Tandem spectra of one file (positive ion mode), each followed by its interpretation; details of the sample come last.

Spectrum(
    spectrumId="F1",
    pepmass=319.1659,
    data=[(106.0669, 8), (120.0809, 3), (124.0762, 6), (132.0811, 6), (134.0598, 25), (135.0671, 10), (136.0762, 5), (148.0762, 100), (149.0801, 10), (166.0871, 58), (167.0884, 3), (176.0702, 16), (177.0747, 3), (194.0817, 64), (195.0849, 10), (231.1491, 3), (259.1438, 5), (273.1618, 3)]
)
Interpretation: C17H23N2O4+; most likely C17H22N2O4 as [M+H]+. No structure assigned. Estimated probability 0.88. Observed at 3.8 min.
Peak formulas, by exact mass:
  259.1438: C15H19N2O2+ loss of C2H4O2
  194.0817: C10H12NO3+
  176.0702: C10H10NO2+
  166.0871: C9H12NO2+
  148.0762: C9H10NO+
  136.0762: C8H10NO+
  134.0598: C8H8NO+
  132.0811: C9H10N+
  124.0762: C7H10NO+

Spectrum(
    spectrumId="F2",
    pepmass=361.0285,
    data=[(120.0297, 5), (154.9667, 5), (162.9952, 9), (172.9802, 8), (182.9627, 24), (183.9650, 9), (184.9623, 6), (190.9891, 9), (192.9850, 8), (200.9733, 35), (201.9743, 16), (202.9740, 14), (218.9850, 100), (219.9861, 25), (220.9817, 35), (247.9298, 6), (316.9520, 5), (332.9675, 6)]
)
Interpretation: Likely inorganic or metal-containing ion. Estimated probability 0.80. Observed at 0.2 min.

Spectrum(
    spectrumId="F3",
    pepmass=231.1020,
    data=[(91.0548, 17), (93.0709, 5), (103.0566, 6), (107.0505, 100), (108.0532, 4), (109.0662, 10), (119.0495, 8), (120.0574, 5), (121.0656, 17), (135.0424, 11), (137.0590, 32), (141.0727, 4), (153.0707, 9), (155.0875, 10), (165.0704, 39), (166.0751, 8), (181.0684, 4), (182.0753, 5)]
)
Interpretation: [M+H]+ of C14H14O3; a weak lead is Dihydroresveratrol, Oc1ccc(CCc2cc(O)cc(O)c2)cc1 or something close to it. Class: Stilbenes. Estimated probability 0.61. Observed at 3.8 min.
Ranked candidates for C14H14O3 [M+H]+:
  Dihydroresveratrol, Oc1ccc(CCc2cc(O)cc(O)c2)cc1: 0.41
  4-[2-(4-hydroxyphenyl)ethyl]benzene-1,2-diol, Oc1ccc(CCc2ccc(O)c(O)c2)cc1: 0.05
  3-[2-(4-Hydroxyphenyl)ethyl]benzene-1,2-diol, Oc1ccc(CCc2cccc(O)c2O)cc1: 0.05
  Demethylbatatasin IV, Oc1cc(O)cc(CCc2ccccc2O)c1: 0.03
  something else: 0.46
Peak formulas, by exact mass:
  165.0704: C13H9+ loss of CH6O3
  153.0707: C12H9+ loss of C2H6O3
  121.0656: C8H9O+
  119.0495: C8H7O+
  109.0662: C7H9O+
  107.0505: C7H7O+
  93.0709: C7H9+
  91.0548: C7H7+

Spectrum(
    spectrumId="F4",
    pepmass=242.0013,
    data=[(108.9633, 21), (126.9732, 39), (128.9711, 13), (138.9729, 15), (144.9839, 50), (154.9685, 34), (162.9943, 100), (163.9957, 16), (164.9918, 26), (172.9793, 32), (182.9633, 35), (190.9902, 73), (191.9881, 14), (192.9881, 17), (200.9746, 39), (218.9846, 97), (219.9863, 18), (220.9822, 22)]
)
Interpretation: Likely inorganic or metal-containing ion. Estimated probability 0.80. Observed at 0.2 min.

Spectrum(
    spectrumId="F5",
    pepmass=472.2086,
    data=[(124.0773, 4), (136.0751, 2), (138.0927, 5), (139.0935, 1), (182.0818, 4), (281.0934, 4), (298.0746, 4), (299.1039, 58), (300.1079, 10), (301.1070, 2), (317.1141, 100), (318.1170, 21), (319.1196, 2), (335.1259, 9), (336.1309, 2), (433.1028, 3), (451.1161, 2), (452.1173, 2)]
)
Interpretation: Ion formula probably C24H30N3O7+. Estimated probability 0.51. Observed at 3.2 min.
Peak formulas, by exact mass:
  335.1259: C16H19N2O6+
  317.1141: C16H17N2O5+
  299.1039: C16H15N2O4+
  182.0818: C9H12NO3+
  138.0927: C8H12NO+

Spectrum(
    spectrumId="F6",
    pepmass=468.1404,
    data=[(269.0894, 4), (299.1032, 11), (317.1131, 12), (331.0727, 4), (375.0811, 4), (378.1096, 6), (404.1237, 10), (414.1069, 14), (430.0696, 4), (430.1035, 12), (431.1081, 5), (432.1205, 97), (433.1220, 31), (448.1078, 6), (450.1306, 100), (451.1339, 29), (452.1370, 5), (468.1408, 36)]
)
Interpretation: Losses from the precursor: H2O to 450.1306, 2 H2O to 432.1205, 3 H2O to 414.1069. Ranked ion formulas (unconfirmed): C21H21F3N3O6+ (90% of fragment height). Observed at 3.5 min.

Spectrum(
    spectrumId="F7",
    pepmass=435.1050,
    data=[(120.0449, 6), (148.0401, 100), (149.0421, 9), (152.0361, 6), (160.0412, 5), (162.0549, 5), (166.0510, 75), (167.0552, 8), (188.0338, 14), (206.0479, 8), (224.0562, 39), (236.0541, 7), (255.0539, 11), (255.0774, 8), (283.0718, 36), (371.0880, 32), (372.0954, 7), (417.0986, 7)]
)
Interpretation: C19H19N2O10+; most likely C19H18N2O10 as [M+H]+. No structure assigned. Estimated probability 0.73. Observed at 3.2 min.
Peak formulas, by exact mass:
  371.0880: C18H15N2O7+ loss of CH2O2 + H2O
  283.0718: C15H11N2O4+
  255.0774: C14H11N2O3+
  255.0539: C14H9NO4+•
  224.0562: C10H10NO5+
  188.0338: C10H6NO3+
  166.0510: C8H8NO3+
  162.0549: C9H8NO2+
  148.0401: C8H6NO2+
  120.0449: C7H6NO+

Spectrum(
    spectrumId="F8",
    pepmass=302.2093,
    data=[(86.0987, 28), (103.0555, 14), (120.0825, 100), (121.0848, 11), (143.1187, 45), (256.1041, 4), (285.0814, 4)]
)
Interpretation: Ion formula probably C14H28N3O4+. A better scan would help confirm this. Much of the strong signal is not assigned to this ion. Observed at 3.0 min.

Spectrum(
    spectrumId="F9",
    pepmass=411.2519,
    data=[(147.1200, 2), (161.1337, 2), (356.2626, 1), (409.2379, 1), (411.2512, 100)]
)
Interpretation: Ion formula probably C24H36NaO4+. Observed at 5.7 min.

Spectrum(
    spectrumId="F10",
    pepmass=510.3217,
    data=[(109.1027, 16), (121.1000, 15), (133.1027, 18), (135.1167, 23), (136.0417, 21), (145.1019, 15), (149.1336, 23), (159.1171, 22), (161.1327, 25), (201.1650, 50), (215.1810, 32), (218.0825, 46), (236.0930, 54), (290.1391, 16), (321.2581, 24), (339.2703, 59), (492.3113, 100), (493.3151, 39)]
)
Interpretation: Ion formula probably C31H44NO5+. Estimated probability 0.70. Observed at 5.8 min.
Ranked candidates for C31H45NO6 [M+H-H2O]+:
  CC(CCC(=O)Nc1ccc(O)c(C(=O)O)c1)C1CCC2C3CCC4CC(O)CCC4(C)C3CC(O)C12C (in silico): 0.20
  something else: 0.80
Peak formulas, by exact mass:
  492.3113: C31H42NO4+ loss of H2O
  339.2703: C24H35O+
  321.2581: C24H33+
  290.1391: C16H20NO4+
  236.0930: C12H14NO4+
  218.0825: C12H12NO3+
  215.1810: C16H23+
  201.1650: C15H21+
  161.1327: C12H17+
  159.1171: C12H15+
  149.1336: C11H17+
  145.1019: C11H13+
  135.1167: C10H15+
  133.1027: C10H13+
  109.1027: C8H13+

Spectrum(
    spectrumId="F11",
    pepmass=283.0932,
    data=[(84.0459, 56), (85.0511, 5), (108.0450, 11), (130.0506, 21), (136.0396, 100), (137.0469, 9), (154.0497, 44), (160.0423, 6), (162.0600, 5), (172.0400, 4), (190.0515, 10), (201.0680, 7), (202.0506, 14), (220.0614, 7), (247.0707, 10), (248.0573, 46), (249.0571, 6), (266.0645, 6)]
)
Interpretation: [M+H]+ of C12H14N2O6; best candidate, uncertain: NC(CCC(=O)Nc1ccc(O)c(C(=O)O)c1)C(=O)O. Class: Carboxylic acids and derivatives. Estimated probability 0.56. Observed at 0.5 min.
Ranked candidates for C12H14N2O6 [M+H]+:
  NC(CCC(=O)Nc1ccc(O)c(C(=O)O)c1)C(=O)O: 0.56
  Nc1ccc(O)c(C(=O)O)c1C(=O)CCC(N)C(=O)O: 0.04
  something else: 0.40
Peak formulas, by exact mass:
  248.0573: C12H10NO5+ loss of H2O + NH3
  247.0707: C12H11N2O4+ loss of 2 H2O
  220.0614: C11H10NO4+ loss of CH5NO2
  202.0506: C11H8NO3+ loss of CH7NO3
  201.0680: C11H9N2O2+ loss of CH6O4
  190.0515: C10H8NO3+ loss of C2H7NO3
  172.0400: C10H6NO2+
  154.0497: C7H8NO3+
  136.0396: C7H6NO2+
  130.0506: C5H8NO3+
  108.0450: C6H6NO+

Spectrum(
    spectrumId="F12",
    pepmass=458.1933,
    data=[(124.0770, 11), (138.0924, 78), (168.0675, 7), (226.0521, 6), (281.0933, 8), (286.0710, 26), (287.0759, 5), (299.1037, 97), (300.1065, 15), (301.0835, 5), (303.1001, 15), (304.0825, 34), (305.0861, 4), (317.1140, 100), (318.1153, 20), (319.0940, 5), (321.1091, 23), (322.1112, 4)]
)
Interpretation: Ion formula probably C23H28N3O7+. Estimated probability 0.82. Observed at 3.1 min.
Peak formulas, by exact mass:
  321.1091: C15H17N2O6+
  319.0940: C15H15N2O6+
  317.1140: C16H17N2O5+
  304.0825: C15H14NO6+
  303.1001: C15H15N2O5+
  301.0835: C15H13N2O5+
  299.1037: C16H15N2O4+
  286.0710: C15H12NO5+
  281.0933: C16H13N2O3+
  226.0521: C13H8NO3+
  138.0924: C8H12NO+
  124.0770: C7H10NO+

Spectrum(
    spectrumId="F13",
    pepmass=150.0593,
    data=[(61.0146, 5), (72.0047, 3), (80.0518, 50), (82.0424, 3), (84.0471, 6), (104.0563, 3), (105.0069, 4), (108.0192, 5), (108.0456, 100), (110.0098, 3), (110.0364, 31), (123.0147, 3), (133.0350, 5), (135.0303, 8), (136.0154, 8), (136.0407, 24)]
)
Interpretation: Ion formula probably C5H12NO2S+. A better scan would help confirm this. Much of the strong signal is not assigned to this ion. Observed at 0.3 min.

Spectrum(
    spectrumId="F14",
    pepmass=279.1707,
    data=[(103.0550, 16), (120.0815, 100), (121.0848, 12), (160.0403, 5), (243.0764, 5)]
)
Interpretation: [M+H]+ of C15H22N2O3; a weak lead is 2-[[(2S)-2-amino-3-phenylpropanoyl]amino]hexanoic acid, CCCCC(NC(=O)C(N)Cc1ccccc1)C(=O)O or something close to it. Class: Carboxylic acids and derivatives. Estimated probability 0.52. Observed at 2.7 min.
Peak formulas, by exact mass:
  120.0815: C8H10N+
  103.0550: C8H7+

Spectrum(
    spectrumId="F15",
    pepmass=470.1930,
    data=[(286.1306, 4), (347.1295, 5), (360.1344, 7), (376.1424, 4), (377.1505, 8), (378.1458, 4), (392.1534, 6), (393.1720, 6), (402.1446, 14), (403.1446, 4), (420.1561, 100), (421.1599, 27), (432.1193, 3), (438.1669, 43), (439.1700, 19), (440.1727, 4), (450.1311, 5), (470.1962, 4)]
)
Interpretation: Likely metal adduct ion. Estimated probability 0.52. Observed at 3.6 min.

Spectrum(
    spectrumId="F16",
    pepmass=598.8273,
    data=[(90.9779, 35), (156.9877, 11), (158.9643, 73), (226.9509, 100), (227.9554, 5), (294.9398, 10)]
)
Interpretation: Likely inorganic or metal-containing ion. Estimated probability 0.80. Observed at 11.6 min.

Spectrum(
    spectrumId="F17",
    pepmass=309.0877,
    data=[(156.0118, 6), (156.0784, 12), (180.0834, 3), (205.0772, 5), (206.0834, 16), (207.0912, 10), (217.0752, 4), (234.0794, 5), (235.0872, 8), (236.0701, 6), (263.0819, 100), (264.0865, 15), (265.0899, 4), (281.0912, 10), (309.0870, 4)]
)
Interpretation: Likely Flazin, O=C(O)c1cc2c([nH]c3ccccc32)c(-c2ccc(CO)o2)n1 (C17H12N2O4, [M+H]+). Class: Harmala alkaloids. Estimated probability 0.80. Observed at 4.0 min.
Ranked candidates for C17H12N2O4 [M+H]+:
  Flazin, O=C(O)c1cc2c([nH]c3ccccc32)c(-c2ccc(CO)o2)n1: 0.80
  something else: 0.20
Peak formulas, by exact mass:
  309.0870: precursor
  263.0819: C16H11N2O2+ loss of CH2O2
  236.0701: C15H10NO2+ loss of C2H3NO2
  235.0872: C15H11N2O+ loss of C2H2O3
  207.0912: C14H11N2+
  205.0772: C14H9N2+

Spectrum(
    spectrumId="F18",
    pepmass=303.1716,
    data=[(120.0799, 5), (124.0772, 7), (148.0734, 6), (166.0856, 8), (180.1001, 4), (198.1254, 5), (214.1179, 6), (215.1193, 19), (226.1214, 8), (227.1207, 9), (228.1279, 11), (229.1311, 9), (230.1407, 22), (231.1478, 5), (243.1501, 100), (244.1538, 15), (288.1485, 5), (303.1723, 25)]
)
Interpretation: [M+H]+ of C17H22N2O3; a weak lead is CCC1=C(C)C(=O)NC1=Cc1[nH]c(C)c(CCC(=O)O)c1C or something close to it. Class: Tetrapyrroles and derivatives. A better scan would help confirm this. Estimated probability 0.51. Observed at 4.8 min.
Ranked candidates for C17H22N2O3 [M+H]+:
  CCC1=C(C)C(=O)NC1=Cc1[nH]c(C)c(CCC(=O)O)c1C: 0.26
  CCC1=C(CC)C(=Cc2[nH]cc(CCC(=O)O)c2C)NC1=O: 0.04
  CCC1=C(C)C(=O)NC1=Cc1cc(C)c(CCCC(=O)O)[nH]1: 0.04
  something else: 0.66
Peak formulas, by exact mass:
  303.1723: precursor
  243.1501: C15H19N2O+ loss of C2H4O2
  228.1279: C14H16N2O+•
  215.1193: C13H15N2O+ loss of C4H8O2
  124.0772: C7H10NO+

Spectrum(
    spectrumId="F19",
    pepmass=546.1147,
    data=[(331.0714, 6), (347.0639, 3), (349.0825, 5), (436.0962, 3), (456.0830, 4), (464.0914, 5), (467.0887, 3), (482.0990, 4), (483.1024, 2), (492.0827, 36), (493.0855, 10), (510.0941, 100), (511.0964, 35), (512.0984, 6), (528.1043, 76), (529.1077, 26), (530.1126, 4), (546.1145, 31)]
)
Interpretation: C27H20N3O10+; most likely C27H19N3O10 as [M+H]+. No structure assigned. Estimated probability 0.88. Observed at 5.0 min.
Ranked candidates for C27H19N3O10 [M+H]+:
  O=C(O)c1cc(N=C2C=C(Nc3ccc(O)c(C(=O)O)c3)C(=Nc3ccc(O)c(C(=O)O)c3)C=C2O)ccc1O: 0.17
  something else: 0.83
Peak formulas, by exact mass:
  546.1145: precursor
  528.1043: C27H18N3O9+ loss of H2O
  510.0941: C27H16N3O8+ loss of 2 H2O
  492.0827: C27H14N3O7+ loss of 3 H2O
  464.0914: C26H14N3O6+ loss of CH6O4
  456.0830: C24H14N3O7+ loss of C3H6O3
  349.0825: C19H13N2O5+
  331.0714: C19H11N2O4+

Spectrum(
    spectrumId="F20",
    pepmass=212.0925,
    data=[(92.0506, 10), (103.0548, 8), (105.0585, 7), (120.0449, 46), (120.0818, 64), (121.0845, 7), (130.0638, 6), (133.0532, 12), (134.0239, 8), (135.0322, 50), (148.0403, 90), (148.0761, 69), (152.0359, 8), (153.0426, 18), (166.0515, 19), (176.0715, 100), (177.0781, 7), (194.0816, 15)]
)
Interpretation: [M+H]+ of C10H13NO4; a weak lead is CC(O)CNc1c(O)cccc1C(=O)O or something close to it. Class: Benzene and substituted derivatives. Estimated probability 0.59. Observed at 0.5 min.
Ranked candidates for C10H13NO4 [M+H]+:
  CC(O)CNc1cc(C(=O)O)ccc1O: 0.17
  CC(O)CNc1c(O)cccc1C(=O)O: 0.10
  CC(O)CNc1ccc(O)c(C(=O)O)c1 (in silico): 0.07
  something else: 0.66
Peak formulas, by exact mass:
  194.0816: C10H12NO3+ loss of H2O
  176.0715: C10H10NO2+ loss of 2 H2O
  166.0515: C8H8NO3+ loss of C2H6O
  153.0426: C7H7NO3+•
  152.0359: C7H6NO3+ loss of C3H8O
  148.0761: C9H10NO+ loss of CH2O2 + H2O
  148.0403: C8H6NO2+ loss of C2H8O2
  135.0322: C7H5NO2+•
  134.0239: C7H4NO2+ loss of C3H10O2
  133.0532: C8H7NO+•
  120.0818: C8H10N+ loss of C2H4O4
  120.0449: C7H6NO+ loss of C3H8O3
  103.0548: C8H7+
  92.0506: C6H6N+

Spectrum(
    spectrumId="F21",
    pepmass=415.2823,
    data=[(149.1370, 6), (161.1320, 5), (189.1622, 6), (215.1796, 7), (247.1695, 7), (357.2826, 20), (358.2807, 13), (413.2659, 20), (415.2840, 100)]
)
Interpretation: Composition C24H40NaO4+; not identified further. Observed at 5.9 min.

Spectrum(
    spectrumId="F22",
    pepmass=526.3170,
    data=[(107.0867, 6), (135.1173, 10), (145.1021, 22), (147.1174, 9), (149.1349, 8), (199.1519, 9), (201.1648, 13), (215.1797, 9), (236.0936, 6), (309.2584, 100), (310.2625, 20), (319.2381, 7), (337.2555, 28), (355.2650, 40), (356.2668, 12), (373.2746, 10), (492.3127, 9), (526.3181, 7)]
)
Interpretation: Low-mass fragments fit 147.1174 C11H15+, 145.1021 C11H13+, 135.1173 C10H15+, 107.0867 C8H11+. Observed at 5.8 min.

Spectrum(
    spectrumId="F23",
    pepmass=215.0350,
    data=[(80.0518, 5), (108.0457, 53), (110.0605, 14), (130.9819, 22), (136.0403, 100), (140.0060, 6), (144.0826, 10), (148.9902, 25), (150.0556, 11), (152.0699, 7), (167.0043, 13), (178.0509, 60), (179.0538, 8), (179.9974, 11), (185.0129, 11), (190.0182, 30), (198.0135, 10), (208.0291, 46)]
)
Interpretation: Reads as calcium adduct ion (CaC6H11N2O4+). Estimated probability 0.74. Observed at 1.5 min.

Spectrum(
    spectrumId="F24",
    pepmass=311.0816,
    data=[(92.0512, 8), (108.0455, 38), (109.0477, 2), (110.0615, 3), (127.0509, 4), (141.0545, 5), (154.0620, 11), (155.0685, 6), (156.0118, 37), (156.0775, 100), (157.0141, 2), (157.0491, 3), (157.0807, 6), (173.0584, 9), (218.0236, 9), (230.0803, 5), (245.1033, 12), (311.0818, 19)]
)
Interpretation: Likely Sulfadimethoxine, COc1cc(NS(=O)(=O)c2ccc(N)cc2)nc(OC)n1 (C12H14N4O4S, [M+H]+). Class: Benzene and substituted derivatives. Estimated probability 0.79. Observed at 3.8 min.
Ranked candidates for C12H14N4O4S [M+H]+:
  Sulfadimethoxine, COc1cc(NS(=O)(=O)c2ccc(N)cc2)nc(OC)n1: 0.79
  sulphamoprine, COc1cc(OC)nc(NS(=O)(=O)c2ccc(N)cc2)n1: 0.09
  Sulfadoxine, COc1ncnc(NS(=O)(=O)c2ccc(N)cc2)c1OC: 0.05
  something else: 0.07
Peak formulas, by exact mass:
  311.0818: precursor
  245.1033: C12H13N4O2+ loss of H2O2S
  218.0236: C6H8N3O4S+ from *S(=O)(=O)Nc1cc(OC)nc(OC)n1
  156.0775: C6H10N3O2+ from *Nc1cc(OC)nc(OC)n1
  156.0118: C6H6NO2S+ from *S(=O)(=O)c1ccc(N)cc1
  154.0620: C6H8N3O2+ from *Nc1cc(OC)nc(OC)n1
  141.0545: C7H9O3+
  127.0509: C5H7N2O2+
  108.0455: C6H6NO+

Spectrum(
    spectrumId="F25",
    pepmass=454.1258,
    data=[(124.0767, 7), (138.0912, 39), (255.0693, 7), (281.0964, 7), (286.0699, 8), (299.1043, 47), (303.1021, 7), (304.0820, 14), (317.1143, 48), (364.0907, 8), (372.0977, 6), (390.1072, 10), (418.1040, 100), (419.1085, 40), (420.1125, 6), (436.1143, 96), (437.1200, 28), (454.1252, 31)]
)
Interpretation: Losses from the precursor: H2O to 436.1143, 2 H2O to 418.1040. Low-mass fragments fit 124.0767 C7H10NO+. Observed at 3.3 min.

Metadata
Source: Homo sapiens
Mass spectrometer: impact
Sample metadata: treatment: surgery (ileocolonic resection or colectomy); clinical group: Crohn's disease; material: feces
Study: SEED Grants - IBD Fecal
